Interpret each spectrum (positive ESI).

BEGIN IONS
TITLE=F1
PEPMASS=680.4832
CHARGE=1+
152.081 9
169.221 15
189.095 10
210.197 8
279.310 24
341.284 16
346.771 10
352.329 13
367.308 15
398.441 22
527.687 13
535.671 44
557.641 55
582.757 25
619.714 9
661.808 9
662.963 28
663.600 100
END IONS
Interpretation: The ion is C42H67NO4P+. This ion alone may not settle the call. Some main peaks are unassigned, so the spectrum may be mixed. Eluted at 21.4 min.

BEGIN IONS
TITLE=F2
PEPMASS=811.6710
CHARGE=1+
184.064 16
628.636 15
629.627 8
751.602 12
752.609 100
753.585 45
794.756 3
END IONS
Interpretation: Lipid SM 42:3;O2 (C47H91N2O6P, [M+H]+); chains and positions are not fixed. A better scan would help confirm this. Eluted at 22.4 min.
Assigned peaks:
- 184.064 C11H8N2O+•
- 629.627 C43H81O2+
- 751.602 C45H84O6P+ (C2H8N2 lost)
- 752.609 C45H85O6P+•

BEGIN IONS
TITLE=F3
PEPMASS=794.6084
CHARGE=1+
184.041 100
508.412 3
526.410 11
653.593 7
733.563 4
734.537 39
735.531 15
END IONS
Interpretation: Tentative composition C46H85NO7P+. A better scan would help confirm this. Some main peaks are unassigned, so the spectrum may be mixed. Eluted at 21.7 min.

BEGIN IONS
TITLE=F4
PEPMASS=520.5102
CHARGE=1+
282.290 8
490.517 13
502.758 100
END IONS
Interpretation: Tentative composition C34H66NO2+. Some main peaks are unassigned, so the spectrum may be mixed. Eluted at 20.9 min.

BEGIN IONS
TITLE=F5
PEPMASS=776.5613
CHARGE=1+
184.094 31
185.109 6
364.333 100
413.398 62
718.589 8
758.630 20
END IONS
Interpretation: The ion is C45H79NO7P+. A better scan would help confirm this. Eluted at 21.0 min.

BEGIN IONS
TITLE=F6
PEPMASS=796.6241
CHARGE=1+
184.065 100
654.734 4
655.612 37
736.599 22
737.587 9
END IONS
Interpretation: Tentative composition C46H87NO7P+. Eluted at 21.9 min.
Assigned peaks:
- 737.587 C44H82O6P+ (C2H5NO lost)

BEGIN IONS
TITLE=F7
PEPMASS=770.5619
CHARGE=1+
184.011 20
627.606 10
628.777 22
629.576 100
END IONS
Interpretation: Tentative composition C43H79NO8P+. The selected precursor is its M+2 isotope peak. Eluted at 21.2 min.

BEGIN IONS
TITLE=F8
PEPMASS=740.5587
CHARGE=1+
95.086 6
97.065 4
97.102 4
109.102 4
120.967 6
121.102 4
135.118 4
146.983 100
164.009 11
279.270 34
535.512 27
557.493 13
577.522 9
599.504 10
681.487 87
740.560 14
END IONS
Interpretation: Likely formula C40H80NO7P ([M+Na]+, ion C40H80NNaO7P+). Eluted at 21.4 min.
Assigned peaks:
- 95.086 C7H11+
- 97.065 C6H9O+
- 109.102 C8H13+
- 121.102 C9H13+
- 146.983 C2H5NaO4P+
- 164.009 C2H8NNaO4P+
- 279.270 C19H35O+
- 535.512 C35H67O3+
- 557.493 C35H66NaO3+
- 577.522 C37H69O4+
- 681.487 C37H71NaO7P+ (C3H9N lost)
- 740.560 C40H80NNaO7P+ (precursor)

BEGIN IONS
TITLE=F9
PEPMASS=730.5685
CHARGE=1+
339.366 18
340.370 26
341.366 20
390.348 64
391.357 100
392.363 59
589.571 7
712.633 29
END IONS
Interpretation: Tentative composition C41H79NO7P+. The selected precursor is its M+2 isotope peak. Eluted at 22.1 min.

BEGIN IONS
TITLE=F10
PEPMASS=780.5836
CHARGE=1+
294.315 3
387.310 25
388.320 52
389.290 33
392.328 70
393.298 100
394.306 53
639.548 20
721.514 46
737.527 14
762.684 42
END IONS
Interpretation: Tentative composition C45H81NO7P+. The selected precursor is its M+2 isotope peak. Eluted at 22.1 min.

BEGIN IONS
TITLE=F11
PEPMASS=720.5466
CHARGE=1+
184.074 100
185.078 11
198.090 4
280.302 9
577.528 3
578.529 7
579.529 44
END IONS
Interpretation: Tentative composition C39H77NO8P+. The selected precursor is its M+2 isotope peak. Eluted at 21.0 min.

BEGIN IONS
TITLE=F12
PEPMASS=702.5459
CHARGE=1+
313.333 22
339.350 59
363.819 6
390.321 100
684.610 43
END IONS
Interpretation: Tentative composition C39H77NO7P+. A better scan would help confirm this. Eluted at 21.8 min.

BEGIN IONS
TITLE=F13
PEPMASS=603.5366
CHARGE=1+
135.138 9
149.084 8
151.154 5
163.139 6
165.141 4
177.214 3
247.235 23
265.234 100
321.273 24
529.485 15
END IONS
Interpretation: Tentative composition C39H71O4+. Some main peaks are unassigned, so the spectrum may be mixed. Eluted at 21.1 min.

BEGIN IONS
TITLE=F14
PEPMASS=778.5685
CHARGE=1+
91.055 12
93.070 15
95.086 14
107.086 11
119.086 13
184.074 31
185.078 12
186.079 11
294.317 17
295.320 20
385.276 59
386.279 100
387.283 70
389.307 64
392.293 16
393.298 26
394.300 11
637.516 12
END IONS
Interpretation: Low-mass fragments fit 119.086 C9H11+, 107.086 C8H11+, 95.086 C7H11+, 93.070 C7H9+, 91.055 C7H7+. Eluted at 21.7 min.

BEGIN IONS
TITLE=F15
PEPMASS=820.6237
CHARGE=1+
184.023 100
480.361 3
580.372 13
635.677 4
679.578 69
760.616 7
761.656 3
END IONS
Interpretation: Tentative composition C48H87NO7P+. A better scan would help confirm this. Eluted at 21.4 min.

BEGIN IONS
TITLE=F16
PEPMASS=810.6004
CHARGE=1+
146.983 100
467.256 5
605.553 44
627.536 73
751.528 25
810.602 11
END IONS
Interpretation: Tentative composition C44H86NNaO8P+. A better scan would help confirm this. Eluted at 22.3 min.
Assigned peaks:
- 146.983 C2H5NaO4P+
- 467.256 C23H41NaO6P+
- 605.553 C39H73O4+
- 751.528 C41H77NaO8P+ (C3H9N lost)
- 810.602 C44H86NNaO8P+ (precursor)

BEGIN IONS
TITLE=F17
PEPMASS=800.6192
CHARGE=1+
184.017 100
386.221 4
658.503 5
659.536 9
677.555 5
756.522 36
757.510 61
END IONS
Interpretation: Likely the lipid PE 40:2 (C45H86NO8P, [M+H]+). Eluted at 21.8 min.
Assigned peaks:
- 184.017 C7H7NO3P+

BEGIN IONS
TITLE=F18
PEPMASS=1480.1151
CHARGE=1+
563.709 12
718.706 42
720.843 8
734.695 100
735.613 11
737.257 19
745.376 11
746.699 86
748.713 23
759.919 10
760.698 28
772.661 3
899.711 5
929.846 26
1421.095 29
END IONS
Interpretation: Tentative composition C84H157N2O14P2+. This ion alone may not settle the call. Some main peaks are unassigned, so the spectrum may be mixed. Eluted at 22.1 min.

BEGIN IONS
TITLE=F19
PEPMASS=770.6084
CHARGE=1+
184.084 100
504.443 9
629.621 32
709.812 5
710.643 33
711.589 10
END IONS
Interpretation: Tentative composition C44H85NO7P+. A better scan would help confirm this. Eluted at 21.7 min.

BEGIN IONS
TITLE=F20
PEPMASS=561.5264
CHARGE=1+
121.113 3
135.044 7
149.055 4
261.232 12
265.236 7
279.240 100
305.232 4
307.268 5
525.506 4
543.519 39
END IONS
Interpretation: Tentative composition C37H69O3+. A better scan would help confirm this. Some main peaks are unassigned, so the spectrum may be mixed. Eluted at 21.9 min.

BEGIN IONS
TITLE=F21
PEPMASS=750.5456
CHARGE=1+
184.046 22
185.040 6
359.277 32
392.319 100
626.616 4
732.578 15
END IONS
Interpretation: Likely the lipid PE 38:4 (C43H78NO8P, [M+H-H2O]+). A better scan would help confirm this. Eluted at 21.0 min.
Assigned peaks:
- 392.319 C24H42NO3+

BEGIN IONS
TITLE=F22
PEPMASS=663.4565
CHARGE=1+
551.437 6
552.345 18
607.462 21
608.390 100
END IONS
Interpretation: The ion is C42H64O4P+. A better scan would help confirm this. Some main peaks are unassigned, so the spectrum may be mixed. Eluted at 21.5 min.

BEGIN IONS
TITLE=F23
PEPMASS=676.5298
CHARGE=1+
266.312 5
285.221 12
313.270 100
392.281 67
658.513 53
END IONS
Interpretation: The ion is C37H75NO7P+. A better scan would help confirm this. Eluted at 21.8 min.

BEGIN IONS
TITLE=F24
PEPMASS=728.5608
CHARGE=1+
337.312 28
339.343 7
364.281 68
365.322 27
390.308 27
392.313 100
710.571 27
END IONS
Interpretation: Tentative composition C41H79NO7P+. A better scan would help confirm this. Eluted at 22.3 min.

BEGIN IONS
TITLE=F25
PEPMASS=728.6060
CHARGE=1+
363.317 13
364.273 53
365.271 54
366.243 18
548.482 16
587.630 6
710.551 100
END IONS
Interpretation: Tentative composition C42H82NO8+. A better scan would help confirm this. Eluted at 21.2 min.

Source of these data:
Sample origin: Homo sapiens
Mass spectrometer: LTQ Orbitrap Velos
Strain: HEK293T
Treatment: viral protein orf6 plasmid
Material: cells
Time: 48 h
Title: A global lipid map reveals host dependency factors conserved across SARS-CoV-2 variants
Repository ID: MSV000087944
